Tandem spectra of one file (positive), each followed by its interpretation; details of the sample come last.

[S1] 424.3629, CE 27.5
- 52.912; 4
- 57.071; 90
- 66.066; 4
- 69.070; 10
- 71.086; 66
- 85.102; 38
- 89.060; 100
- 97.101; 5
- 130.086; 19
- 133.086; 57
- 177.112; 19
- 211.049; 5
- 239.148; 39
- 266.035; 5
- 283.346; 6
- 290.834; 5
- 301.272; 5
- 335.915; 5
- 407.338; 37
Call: Tentatively Laureth-5, CCCCCCCCCCCCOCCOCCOCCOCCOCCO or a related isomer (C22H46O6, [M+NH4]+). Likely class: Organooxygen compounds.
Structure candidates for C22H46O6 [M+NH4]+, most likely first: Laureth-5, CCCCCCCCCCCCOCCOCCOCCOCCOCCO, p=0.67 | CCCCCC(C)CCCCCOCCOCCOCCOCCOCCO, p=0.07 | CCCCCCCCC(C)CCOCCOCCOCCOCCOCCO, p=0.06 | CCCCCCC(C)CCCCOCCOCCOCCOCCOCCO, p=0.03 | not listed, p=0.17
Fragment ions: m/z 407.338 C22H47O6+ (NH3 lost) | m/z 239.148 C10H23O6+ (C12H27N lost) | m/z 97.101 C7H13+ | m/z 85.102 C6H13+ | m/z 71.086 C5H11+ | m/z 69.070 C5H9+ | m/z 57.071 C4H9+

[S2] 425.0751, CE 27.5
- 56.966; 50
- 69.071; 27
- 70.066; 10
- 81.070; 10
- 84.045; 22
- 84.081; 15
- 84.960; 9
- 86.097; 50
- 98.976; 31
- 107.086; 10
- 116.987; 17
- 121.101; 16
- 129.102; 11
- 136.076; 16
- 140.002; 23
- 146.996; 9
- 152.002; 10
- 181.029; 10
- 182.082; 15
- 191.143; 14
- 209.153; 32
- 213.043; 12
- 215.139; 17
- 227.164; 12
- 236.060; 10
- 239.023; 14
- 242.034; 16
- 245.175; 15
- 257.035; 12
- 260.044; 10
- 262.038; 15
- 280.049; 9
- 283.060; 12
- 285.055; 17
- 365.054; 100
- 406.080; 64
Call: Mass differences fit C2H4O2 to 365.054. Small ions: 136.076 C8H10NO+, 129.102 C6H13N2O+, 121.101 C9H13+, 107.086 C8H11+, 86.097 C5H12N+, 84.081 C5H10N+, 84.045 C4H6NO+, 81.070 C6H9+. Commonly read as 136.076 (tyrosine immonium), 86.097 (leucine or isoleucine immonium), 84.045 (glutamate or glutamine fragment), though other structures fit. No formula scored well. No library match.

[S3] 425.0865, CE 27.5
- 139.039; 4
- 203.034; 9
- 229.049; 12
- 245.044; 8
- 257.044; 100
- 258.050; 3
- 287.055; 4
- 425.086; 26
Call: Ion C22H17O9+, likely [M+H]+ of C22H16O9; structure open.
Fragment ions: m/z 425.086 C22H17O9+ precursor | m/z 257.044 C14H9O5+ (C8H8O4 lost) | m/z 245.044 C13H9O5+ (C9H8O4 lost) | m/z 229.049 C13H9O4+ (C9H8O5 lost) | m/z 203.034 C11H7O4+

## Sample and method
Source given for the study: Ginkgo biloba
Instrument: Q Exactive
Dataset: Reference metabolome of Ginkgo biloba, several tissues, redundant spectra removed
